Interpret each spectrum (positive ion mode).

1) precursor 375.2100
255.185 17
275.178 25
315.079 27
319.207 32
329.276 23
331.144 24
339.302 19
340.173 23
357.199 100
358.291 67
Precursor loses H2O to 357.199, H2O + NH3 to 340.173. Retention 1.0 min.

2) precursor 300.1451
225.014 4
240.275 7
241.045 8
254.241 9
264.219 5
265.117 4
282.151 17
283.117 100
Ranked ion formulas (unconfirmed): C14H22NO6+ (35% of fragment height). Retention 4.4 min.

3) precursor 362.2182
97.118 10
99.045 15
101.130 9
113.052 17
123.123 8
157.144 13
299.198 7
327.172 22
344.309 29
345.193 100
Precursor loses NH3 to 345.193. Retention 5.7 min.

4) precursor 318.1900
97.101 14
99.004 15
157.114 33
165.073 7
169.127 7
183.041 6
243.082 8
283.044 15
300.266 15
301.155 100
The ion is C15H28NO6+. This scan alone may not settle the call. Much of the strong signal is not assigned to this ion. Retention 6.4 min.

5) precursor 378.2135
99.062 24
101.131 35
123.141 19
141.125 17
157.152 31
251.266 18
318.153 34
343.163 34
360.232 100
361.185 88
Precursor loses NH3 to 361.185. Small ions: 101.131 C7H17+. Retention 8.5 min.

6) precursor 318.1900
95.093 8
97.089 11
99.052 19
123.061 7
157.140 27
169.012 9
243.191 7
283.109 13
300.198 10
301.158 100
The ion is C15H28NO6+. This scan alone may not settle the call. Much of the strong signal is not assigned to this ion. Retention 8.6 min.

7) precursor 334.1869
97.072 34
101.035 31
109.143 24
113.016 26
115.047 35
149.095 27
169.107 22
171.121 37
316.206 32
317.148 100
No confident match or formula. Retention 9.6 min.

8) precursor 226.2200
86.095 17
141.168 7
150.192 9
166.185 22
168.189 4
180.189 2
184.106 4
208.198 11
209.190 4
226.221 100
Unassigned. Retention 9.9 min.

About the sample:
Mass spectrometer: LTQ Velos ETD
Run type: blank
Method: lipidomics LC-MS/MS positive mode
Study: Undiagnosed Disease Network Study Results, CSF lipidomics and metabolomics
